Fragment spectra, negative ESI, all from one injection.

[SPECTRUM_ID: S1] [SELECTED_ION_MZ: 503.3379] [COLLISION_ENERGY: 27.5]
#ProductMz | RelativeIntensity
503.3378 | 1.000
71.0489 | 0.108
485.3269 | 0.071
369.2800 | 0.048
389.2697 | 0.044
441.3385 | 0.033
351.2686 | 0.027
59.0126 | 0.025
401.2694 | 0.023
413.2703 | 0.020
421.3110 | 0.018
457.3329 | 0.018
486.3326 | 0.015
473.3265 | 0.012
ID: Composition C30H47O6-; not identified further. (p = 1.00).
Peak assignments: 351.2686: C25H35O-; 369.2800: C25H37O2-; 389.2697: C24H37O4-; 401.2694: C25H37O4-; 413.2703: C26H37O4- (C4H10O2 lost); 421.3110: C29H41O2- (CH6O4 lost); 441.3385: C29H45O3- (CH2O3 lost); 457.3329: C29H45O4- (CH2O2 lost); 473.3265: C29H45O5- (CH2O lost); 485.3269: C30H45O5- (H2O lost); 503.3378: C30H47O6- precursor

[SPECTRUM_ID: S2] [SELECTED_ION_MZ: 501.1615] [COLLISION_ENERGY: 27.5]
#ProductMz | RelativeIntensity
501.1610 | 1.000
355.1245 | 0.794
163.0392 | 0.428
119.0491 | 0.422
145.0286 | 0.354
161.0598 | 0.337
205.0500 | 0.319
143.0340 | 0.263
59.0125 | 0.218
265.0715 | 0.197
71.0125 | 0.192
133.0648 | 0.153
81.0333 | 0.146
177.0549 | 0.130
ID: C22H29O13-; most likely C22H30O13 as [M-H]-. No structure assigned.

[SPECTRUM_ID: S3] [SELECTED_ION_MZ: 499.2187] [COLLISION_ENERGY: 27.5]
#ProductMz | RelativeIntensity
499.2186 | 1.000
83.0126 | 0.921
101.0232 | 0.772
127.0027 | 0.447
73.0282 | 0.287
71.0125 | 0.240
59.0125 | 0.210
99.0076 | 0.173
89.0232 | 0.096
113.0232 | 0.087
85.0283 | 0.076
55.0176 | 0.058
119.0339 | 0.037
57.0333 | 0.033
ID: Candidate ion formulas, none certain: C25H31N4O7- 0.10.

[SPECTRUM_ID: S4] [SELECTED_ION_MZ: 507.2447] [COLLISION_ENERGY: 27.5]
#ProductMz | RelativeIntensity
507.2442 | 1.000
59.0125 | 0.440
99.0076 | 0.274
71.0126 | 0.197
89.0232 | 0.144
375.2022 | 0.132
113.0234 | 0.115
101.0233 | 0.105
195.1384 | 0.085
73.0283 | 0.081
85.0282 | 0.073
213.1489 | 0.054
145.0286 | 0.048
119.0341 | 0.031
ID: Precursor loses C5H8O4 to 375.2022. Candidate ion formulas, none certain: C24H35N4O8- 0.17.

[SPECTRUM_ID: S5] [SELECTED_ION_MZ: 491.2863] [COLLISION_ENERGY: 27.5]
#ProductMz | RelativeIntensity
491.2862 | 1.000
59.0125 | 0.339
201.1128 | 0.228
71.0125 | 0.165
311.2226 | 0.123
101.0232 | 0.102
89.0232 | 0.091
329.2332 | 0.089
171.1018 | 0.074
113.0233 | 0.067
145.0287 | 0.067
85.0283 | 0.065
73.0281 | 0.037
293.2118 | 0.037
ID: Precursor loses C6H10O5 to 329.2332, C6H12O6 to 311.2226. Candidate ion formulas, none certain: C25H39N4O6- 0.22.

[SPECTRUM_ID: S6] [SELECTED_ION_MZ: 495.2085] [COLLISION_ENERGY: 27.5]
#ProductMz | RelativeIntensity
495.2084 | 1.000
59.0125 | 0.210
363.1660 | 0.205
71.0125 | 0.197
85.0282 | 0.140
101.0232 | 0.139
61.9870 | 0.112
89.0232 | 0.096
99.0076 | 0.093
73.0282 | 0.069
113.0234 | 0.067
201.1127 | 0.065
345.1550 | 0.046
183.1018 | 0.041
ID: Precursor loses C5H8O4 to 363.1660. Candidate ion formulas, none certain: C22H31N4O9- 0.26.

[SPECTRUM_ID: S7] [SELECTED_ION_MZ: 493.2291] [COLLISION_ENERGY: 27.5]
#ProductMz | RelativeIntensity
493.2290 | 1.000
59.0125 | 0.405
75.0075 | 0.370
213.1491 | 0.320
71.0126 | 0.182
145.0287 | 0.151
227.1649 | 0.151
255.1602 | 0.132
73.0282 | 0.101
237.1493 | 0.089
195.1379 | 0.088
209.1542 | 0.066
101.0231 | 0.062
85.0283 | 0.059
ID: Composition C22H37O12-; not identified further.

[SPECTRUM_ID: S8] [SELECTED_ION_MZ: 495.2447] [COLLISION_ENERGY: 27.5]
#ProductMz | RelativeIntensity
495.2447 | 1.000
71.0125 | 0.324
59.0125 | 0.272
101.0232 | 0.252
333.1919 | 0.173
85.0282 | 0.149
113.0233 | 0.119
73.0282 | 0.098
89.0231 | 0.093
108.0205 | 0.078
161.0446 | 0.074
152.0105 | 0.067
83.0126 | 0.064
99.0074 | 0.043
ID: Precursor loses C6H10O5 to 333.1919. Low-mass fragments fit 108.0205 C4H2N3O-.

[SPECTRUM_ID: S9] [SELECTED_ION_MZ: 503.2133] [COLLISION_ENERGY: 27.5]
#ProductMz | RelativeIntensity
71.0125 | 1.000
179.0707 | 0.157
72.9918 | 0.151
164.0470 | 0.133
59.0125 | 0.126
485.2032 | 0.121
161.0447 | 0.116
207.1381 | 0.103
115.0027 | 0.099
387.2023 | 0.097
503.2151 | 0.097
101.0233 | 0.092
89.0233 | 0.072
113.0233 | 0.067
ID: Composition C23H35O12-; not identified further.

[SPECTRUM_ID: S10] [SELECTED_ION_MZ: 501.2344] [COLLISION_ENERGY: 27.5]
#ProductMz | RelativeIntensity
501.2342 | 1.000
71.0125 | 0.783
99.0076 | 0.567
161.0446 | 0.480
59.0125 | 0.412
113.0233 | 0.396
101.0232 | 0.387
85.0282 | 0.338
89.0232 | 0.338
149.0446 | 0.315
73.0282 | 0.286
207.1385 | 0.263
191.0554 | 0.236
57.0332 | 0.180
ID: Candidate ion formulas, none certain: C25H33N4O7- 0.12.

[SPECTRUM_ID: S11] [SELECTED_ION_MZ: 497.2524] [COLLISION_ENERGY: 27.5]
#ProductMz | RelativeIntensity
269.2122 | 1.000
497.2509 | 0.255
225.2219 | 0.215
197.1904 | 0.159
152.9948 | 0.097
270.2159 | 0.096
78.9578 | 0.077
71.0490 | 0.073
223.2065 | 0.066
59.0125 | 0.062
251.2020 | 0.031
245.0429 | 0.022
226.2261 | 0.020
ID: A weak lead: LPG 16:1;O, C22H43O10P, [M-H]-. (p = 0.89).
Peak assignments: 197.1904: C13H25O-; 223.2065: C15H27O-; 225.2219: C15H29O-; 269.2122: C16H29O3-; 497.2509: C22H42O10P- precursor

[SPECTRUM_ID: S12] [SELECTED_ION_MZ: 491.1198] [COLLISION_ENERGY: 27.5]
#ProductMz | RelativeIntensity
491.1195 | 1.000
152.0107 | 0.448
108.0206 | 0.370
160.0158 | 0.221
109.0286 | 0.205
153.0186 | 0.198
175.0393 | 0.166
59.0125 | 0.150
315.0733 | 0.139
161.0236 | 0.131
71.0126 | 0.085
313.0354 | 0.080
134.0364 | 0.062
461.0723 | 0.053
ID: Low-mass fragments fit 108.0206 C4H2N3O-. Candidate ion formulas, none certain: C16H23N6O10S- 0.20; C24H19N4O8- 0.14.

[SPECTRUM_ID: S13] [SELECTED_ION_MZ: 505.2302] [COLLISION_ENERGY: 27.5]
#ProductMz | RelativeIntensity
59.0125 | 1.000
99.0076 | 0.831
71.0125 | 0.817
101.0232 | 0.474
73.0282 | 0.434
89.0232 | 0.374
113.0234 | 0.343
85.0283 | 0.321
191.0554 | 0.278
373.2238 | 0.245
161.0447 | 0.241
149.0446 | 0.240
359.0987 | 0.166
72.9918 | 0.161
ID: Candidate ion formulas, none certain: C24H33N4O8- 0.09.

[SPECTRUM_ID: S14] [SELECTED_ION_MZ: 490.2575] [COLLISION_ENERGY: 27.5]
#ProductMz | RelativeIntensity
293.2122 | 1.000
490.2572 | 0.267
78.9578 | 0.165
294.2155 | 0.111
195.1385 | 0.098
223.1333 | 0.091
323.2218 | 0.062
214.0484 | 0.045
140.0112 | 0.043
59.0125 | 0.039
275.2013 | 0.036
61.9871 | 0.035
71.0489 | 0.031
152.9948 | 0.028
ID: A weak lead: LPE 18:3;O, C23H42NO8P, [M-H]-. (p = 0.88).
Peak assignments: 140.0112: C2H7NO4P-; 195.1385: C12H19O2-; 214.0484: C5H13NO6P-; 223.1333: C13H19O3-; 293.2122: C18H29O3-; 490.2572: C23H41NO8P- precursor

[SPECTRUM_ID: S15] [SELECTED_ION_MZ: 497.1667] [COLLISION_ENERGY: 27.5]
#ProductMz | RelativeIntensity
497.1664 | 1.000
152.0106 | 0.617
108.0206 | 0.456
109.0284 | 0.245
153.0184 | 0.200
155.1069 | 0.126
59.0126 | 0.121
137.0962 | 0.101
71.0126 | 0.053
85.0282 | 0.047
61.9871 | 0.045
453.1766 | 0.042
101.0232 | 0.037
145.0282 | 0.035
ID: Low-mass fragments fit 108.0206 C4H2N3O-. Candidate ion formulas, none certain: C24H25N4O8- 0.24.

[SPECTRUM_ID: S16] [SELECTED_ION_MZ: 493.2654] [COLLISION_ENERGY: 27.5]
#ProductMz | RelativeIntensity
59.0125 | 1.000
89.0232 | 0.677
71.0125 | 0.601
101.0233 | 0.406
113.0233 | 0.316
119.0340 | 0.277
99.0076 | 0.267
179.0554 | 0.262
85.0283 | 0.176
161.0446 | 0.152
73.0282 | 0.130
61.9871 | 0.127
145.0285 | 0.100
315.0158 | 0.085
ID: Best ion formula, uncertain: C23H41O11-. This spectrum alone may not be enough to confirm it.

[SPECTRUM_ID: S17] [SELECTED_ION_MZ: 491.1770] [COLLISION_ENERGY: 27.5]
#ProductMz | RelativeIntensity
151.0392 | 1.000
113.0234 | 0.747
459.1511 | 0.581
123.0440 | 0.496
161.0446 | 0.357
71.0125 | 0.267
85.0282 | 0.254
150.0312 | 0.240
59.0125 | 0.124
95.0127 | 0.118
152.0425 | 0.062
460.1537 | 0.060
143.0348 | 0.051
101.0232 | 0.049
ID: Precursor loses CH4O to 459.1511. Low-mass fragments fit 150.0312 C6H4N3O2-.

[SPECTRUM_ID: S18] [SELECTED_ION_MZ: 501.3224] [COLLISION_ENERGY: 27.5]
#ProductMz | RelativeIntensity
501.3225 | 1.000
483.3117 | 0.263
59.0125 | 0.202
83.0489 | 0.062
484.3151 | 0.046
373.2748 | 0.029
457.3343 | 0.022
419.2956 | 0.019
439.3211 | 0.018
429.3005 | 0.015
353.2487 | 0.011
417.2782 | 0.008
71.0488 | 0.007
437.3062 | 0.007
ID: Composition C30H45O6-; not identified further.

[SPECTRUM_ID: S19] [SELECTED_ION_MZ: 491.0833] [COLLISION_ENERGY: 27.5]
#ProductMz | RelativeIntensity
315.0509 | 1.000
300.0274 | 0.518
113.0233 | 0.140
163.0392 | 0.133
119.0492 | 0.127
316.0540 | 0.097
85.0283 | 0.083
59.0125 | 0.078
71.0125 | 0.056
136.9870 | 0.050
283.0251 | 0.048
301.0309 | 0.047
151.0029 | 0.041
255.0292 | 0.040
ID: Precursor loses C6H8O6 to 315.0509. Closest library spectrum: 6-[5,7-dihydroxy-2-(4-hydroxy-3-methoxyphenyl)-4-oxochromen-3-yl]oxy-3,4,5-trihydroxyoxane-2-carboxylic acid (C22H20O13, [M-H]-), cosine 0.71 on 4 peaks; too weak to name it.

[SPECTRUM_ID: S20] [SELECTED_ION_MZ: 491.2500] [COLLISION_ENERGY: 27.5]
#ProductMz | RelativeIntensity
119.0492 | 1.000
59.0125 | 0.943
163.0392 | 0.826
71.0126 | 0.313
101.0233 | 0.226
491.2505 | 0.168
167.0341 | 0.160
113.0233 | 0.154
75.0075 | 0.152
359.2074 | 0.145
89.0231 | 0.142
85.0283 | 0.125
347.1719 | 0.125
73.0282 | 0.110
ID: Candidate ion formulas, none certain: C24H35N4O7- 0.10.

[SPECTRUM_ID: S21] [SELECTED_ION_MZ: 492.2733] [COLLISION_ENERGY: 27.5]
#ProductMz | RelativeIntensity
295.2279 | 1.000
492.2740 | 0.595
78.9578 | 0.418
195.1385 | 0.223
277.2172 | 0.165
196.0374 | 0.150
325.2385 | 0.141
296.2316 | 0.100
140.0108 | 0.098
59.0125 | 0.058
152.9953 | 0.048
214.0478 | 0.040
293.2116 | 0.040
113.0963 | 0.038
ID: A weak lead: LPE 18:2;O, C23H44NO8P, [M-H]-. (p = 0.88).
Peak assignments: 152.9953: C3H6O5P-; 195.1385: C12H19O2-; 196.0374: C5H11NO5P-; 214.0478: C5H13NO6P-; 277.2172: C18H29O2-; 293.2116: C18H29O3-; 295.2279: C18H31O3-; 325.2385: C19H33O4-; 492.2740: C23H43NO8P- precursor

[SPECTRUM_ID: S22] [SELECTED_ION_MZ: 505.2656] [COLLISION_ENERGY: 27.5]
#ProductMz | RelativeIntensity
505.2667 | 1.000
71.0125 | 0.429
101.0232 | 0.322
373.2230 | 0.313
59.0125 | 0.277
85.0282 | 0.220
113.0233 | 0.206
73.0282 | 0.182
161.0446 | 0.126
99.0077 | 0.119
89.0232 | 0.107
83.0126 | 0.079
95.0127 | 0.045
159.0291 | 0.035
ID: Candidate ion formulas, none certain: C25H37N4O7- 0.08.

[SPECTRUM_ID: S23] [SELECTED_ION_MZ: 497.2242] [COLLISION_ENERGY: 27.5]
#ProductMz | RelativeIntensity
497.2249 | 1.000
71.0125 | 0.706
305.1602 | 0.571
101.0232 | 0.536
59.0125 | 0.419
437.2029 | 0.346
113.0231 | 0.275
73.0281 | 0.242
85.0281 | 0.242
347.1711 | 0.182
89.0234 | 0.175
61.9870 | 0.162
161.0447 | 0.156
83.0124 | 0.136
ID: Precursor loses C2H4O2 to 437.2029. Candidate ion formulas, none certain: C22H33N4O9- 0.19.

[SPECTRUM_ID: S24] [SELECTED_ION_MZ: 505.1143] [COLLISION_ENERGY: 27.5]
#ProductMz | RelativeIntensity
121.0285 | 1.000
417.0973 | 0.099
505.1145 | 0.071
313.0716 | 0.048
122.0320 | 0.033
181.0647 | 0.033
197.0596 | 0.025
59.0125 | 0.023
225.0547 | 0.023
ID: Candidate ion formulas, none certain: C23H20F3N4O4S- 0.15.

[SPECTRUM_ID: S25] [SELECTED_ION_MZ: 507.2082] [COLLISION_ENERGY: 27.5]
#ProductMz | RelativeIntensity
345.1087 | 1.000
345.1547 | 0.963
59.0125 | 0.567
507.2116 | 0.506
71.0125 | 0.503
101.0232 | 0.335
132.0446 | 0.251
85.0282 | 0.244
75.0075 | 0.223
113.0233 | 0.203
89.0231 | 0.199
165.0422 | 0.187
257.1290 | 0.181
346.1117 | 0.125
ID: Low-mass fragments fit 165.0422 C6H5N4O2-.

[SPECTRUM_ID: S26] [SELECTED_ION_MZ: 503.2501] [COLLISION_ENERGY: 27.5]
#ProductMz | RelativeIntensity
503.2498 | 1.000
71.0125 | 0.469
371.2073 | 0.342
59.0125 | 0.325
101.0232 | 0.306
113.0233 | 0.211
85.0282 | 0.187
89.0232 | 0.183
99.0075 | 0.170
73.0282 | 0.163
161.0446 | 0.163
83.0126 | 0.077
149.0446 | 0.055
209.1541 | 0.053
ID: Candidate ion formulas, none certain: C25H35N4O7- 0.13.

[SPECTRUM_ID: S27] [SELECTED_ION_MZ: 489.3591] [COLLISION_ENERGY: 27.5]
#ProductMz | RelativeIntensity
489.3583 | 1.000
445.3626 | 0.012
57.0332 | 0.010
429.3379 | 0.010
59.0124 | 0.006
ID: Best ion formula, uncertain: C30H49O5-.

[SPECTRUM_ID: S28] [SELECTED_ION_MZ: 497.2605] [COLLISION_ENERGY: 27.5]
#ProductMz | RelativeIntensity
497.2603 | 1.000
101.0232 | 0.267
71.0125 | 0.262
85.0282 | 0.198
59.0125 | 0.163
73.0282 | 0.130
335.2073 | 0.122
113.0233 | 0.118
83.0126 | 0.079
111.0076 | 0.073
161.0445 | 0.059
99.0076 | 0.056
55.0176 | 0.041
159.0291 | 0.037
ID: Candidate ion formulas, none certain: C23H37N4O8- 0.10.

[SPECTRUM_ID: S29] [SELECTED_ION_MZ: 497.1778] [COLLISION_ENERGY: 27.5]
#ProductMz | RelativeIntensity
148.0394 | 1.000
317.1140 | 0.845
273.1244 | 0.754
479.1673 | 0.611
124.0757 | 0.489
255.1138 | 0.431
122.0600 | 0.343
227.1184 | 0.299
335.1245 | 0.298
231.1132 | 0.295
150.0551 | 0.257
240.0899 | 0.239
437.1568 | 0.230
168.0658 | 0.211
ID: Best ion formula, uncertain: C22H29N2O11-. (p = 0.81).
Peak assignments: 168.0658: C8H10NO3-; 227.1184: C14H15N2O-; 231.1132: C13H15N2O2-; 240.0899: C14H12N2O2-•; 255.1138: C15H15N2O2-; 273.1244: C15H17N2O3-; 317.1140: C16H17N2O5-; 335.1245: C16H19N2O6-; 437.1568: C20H25N2O9- (C2H4O2 lost); 479.1673: C22H27N2O10- (H2O lost)

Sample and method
Source given for the study: Catalpa ovata
Instrument: Q Exactive
Data set: Reference metabolome of Catalpa ovata, several tissues, redundant spectra removed
